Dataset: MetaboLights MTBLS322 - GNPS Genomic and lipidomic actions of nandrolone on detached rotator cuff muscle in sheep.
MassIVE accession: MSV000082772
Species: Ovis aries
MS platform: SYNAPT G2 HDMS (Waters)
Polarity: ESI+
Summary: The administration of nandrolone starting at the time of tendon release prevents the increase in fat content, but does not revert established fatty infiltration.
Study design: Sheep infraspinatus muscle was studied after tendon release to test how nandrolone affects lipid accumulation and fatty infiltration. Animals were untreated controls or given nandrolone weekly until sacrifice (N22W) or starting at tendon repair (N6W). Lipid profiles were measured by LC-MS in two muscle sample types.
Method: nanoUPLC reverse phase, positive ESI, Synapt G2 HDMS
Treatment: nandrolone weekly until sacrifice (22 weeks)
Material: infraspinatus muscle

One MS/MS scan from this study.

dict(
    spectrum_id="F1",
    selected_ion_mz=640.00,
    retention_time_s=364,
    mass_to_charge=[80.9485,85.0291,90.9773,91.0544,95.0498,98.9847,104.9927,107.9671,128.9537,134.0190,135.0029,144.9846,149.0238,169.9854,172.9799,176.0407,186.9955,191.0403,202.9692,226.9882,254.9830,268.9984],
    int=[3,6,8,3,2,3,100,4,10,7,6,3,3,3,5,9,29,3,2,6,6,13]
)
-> Likely inorganic or metal-containing ion. A better scan would help confirm this. Estimated probability 0.78.
